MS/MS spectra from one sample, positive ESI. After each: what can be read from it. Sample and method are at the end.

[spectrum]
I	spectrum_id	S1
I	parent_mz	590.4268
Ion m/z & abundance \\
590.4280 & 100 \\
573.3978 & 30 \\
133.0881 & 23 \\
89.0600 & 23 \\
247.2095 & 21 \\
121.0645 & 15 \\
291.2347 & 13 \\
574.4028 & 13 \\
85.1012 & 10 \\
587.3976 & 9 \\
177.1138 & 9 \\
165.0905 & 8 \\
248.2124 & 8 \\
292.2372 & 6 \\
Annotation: Ion formula probably C31H60NO9+. (p = 0.79). Eluted at 383 s.
Peaks: 85.1012: C6H13+ | 121.0645: C8H9O+ | 165.0905: C10H13O2+ | 573.3978: C31H57O9+ loss of NH3 | 590.4280: precursor

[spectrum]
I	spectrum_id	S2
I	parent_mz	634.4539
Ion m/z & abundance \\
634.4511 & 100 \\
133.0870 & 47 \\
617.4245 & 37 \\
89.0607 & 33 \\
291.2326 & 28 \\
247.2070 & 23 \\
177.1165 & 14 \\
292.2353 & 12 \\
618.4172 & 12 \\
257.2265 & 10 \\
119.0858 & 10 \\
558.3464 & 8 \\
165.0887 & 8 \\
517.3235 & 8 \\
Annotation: Ion formula probably C33H64NO10+. This scan alone may not settle the call. Eluted at 384 s.

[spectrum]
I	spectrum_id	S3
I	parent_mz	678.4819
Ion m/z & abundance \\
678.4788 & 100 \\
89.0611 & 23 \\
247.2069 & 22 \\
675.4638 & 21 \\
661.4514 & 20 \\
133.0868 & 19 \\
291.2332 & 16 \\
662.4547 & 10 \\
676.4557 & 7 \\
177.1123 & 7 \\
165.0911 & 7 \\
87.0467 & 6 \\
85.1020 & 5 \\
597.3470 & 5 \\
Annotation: The ion is C35H68NO11+. This scan alone may not settle the call. Eluted at 382 s.

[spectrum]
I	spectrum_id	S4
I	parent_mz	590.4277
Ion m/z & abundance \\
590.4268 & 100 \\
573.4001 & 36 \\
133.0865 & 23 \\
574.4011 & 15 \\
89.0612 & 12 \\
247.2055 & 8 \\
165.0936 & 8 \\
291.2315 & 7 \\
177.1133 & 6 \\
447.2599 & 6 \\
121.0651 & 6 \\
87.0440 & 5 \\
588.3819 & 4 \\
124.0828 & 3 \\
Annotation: Tentatively CCCCCCCCCc1ccc(OCCOCCOCCOCCOCCOCCOCCOCCO)cc1 or a related isomer (C31H56O9, [M+NH4]+). (p = 0.50). Eluted at 384 s.
Peaks: 87.0440: C4H7O2+ | 121.0651: C8H9O+ | 247.2055: C17H27O+ | 291.2315: C19H31O2+ | 447.2599: C22H39O9+ | 573.4001: C31H57O9+ loss of NH3 | 590.4268: precursor
Candidates for C31H56O9 [M+NH4]+, with the chance of each: CCCCCCC(C)(C)c1ccc(OCCOCCOCCOCCOCCOCCOCCOCCO)cc1: 19% | CCCCCCCCCc1ccc(OCCOCCOCCOCCOCCOCCOCCOCCO)cc1: 18% | none of these: 63%

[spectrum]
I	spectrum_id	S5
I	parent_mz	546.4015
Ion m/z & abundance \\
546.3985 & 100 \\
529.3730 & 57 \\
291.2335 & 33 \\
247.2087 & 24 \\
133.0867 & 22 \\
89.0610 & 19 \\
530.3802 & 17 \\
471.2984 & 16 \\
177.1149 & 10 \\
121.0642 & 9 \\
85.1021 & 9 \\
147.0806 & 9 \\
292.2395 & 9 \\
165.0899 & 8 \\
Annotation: Tentatively CCCCCCCCCc1ccc(OCCOCCOCCOCCOCCOCCOCCO)cc1 or a related isomer (C29H52O8, [M+NH4]+). (p = 0.52). Eluted at 383 s.
Peaks: 121.0642: C8H9O+ | 147.0806: C10H11O+ | 165.0899: C10H13O2+ | 529.3730: C29H53O8+ loss of NH3 | 546.3985: precursor
Candidates for C29H52O8 [M+NH4]+, with the chance of each: CCCCCCC(C)(C)c1ccc(OCCOCCOCCOCCOCCOCCOCCO)cc1: 21% | CCCCCCCCCc1ccc(OCCOCCOCCOCCOCCOCCOCCO)cc1: 12% | none of these: 67%

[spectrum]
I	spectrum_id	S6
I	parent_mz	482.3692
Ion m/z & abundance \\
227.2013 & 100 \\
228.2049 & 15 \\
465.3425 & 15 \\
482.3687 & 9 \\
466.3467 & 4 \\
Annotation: [M+NH4]+ of C24H48O8; probably CCCCCCCCCCCC(=O)OCCOCCOCCOCCOCCOCCO or a near isomer. Likely class: Fatty Acyls. (p = 0.77). Eluted at 378 s.
Peaks: 227.2013: C14H27O2+ | 465.3425: C24H49O8+ loss of NH3 | 482.3687: precursor
Candidates for C24H48O8 [M+NH4]+, with the chance of each: CCCCCCCCCCCC(=O)OCCOCCOCCOCCOCCOCCO: 77% | none of these: 23%

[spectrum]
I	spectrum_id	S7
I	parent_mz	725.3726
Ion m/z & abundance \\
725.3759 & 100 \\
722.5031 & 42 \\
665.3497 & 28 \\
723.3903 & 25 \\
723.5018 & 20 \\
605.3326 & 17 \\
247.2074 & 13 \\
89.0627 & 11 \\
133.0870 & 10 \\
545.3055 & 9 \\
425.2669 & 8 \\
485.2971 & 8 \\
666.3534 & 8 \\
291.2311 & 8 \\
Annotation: Neutral losses: C2H4O2 to 665.3497, C6H12O6 to 545.3055. Eluted at 384 s.

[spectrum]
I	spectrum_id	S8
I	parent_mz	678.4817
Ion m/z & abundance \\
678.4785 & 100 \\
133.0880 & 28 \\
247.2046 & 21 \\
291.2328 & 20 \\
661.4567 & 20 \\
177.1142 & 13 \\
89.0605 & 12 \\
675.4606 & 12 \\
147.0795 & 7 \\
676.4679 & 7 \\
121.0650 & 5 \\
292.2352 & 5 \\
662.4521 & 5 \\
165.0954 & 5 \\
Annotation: Ion formula probably C35H68NO11+. (p = 0.78). Eluted at 383 s.
Peaks: 89.0605: C4H9O2+ | 121.0650: C8H9O+ | 147.0795: C10H11O+ | 177.1142: C11H15NO+• | 247.2046: C17H27O+ | 291.2328: C19H31O2+ | 678.4785: precursor

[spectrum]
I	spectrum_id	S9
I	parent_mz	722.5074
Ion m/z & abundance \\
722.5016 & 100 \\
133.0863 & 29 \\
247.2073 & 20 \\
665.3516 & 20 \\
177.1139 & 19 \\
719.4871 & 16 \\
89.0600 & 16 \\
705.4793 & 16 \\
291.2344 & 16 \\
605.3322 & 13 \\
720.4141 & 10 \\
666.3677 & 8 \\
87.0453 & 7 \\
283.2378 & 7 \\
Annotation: Ion formula probably C37H72NO12+. Eluted at 383 s.

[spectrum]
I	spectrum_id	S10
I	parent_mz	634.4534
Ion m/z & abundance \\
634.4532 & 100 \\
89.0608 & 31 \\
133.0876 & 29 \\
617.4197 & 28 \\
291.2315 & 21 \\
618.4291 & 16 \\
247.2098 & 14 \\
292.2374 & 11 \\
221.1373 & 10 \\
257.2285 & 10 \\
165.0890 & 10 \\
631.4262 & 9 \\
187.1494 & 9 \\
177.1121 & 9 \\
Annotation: The ion is C33H64NO10+. This scan alone may not settle the call. Eluted at 382 s.

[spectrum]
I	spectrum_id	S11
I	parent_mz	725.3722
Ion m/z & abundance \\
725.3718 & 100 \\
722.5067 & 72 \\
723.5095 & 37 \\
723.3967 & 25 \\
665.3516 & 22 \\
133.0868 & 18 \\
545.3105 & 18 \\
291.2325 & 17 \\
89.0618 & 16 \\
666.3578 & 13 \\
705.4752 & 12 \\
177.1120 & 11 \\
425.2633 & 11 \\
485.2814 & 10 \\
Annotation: Ion formula probably C35H58NaO14+. This scan alone may not settle the call. Eluted at 384 s.

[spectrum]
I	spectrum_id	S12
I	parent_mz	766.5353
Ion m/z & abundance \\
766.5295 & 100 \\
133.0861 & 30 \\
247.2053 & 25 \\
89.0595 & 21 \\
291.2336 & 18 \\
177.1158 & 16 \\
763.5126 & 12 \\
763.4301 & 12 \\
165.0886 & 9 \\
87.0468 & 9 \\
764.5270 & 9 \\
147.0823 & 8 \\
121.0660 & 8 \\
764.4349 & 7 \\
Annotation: Ion formula probably C39H76NO13+. This scan alone may not settle the call. Eluted at 382 s.

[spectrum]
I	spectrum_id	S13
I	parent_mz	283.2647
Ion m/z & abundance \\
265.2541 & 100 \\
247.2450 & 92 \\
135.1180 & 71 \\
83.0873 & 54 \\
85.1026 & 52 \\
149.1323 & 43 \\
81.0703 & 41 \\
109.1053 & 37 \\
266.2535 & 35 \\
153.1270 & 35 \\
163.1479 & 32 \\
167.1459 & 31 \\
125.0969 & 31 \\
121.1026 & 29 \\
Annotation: Ion formula probably C18H35O2+. This scan alone may not settle the call. Eluted at 386 s.

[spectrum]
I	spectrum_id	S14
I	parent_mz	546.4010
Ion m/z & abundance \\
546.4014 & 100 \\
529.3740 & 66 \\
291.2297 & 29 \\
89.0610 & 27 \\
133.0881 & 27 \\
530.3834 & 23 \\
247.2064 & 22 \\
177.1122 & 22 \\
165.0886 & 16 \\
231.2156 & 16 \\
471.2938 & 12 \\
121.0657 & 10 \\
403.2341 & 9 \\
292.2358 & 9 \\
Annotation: Ion formula probably C29H56NO8+. (p = 0.89). Eluted at 385 s.
Peaks: 247.2064: C17H27O+ | 291.2297: C19H31O2+ | 403.2341: C20H35O8+ | 529.3740: C29H53O8+ loss of NH3 | 546.4014: precursor

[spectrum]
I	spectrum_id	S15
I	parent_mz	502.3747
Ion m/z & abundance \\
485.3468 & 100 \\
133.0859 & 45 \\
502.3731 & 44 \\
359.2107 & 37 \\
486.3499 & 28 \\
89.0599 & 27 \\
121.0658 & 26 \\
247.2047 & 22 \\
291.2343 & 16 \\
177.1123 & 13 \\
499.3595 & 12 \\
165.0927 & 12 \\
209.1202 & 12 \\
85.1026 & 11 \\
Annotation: Ion formula probably C27H52NO7+. (p = 0.58). Eluted at 386 s.
Peaks: 209.1202: C15H15N+• | 247.2047: C17H27O+ | 485.3468: C27H49O7+ loss of NH3
Candidates for C27H48O7 [M+NH4]+, with the chance of each: CCCCCCCCCc1ccc(OCCOCCOCCOCCOCCOCCO)cc1: 33% | CCCCCCCCCc1ccccc1OCCOCCOCCOCCOCCOCCO: 17% | none of these: 50%

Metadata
Sample origin: Homo sapiens
Mass spectrometer: maXis
Study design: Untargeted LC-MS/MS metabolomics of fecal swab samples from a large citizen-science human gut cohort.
Material: feces
Clinical group: unhealthy (not otherwise specified)
Extract: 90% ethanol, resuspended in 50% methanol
Dataset: AmericanGut3K dataset
Repository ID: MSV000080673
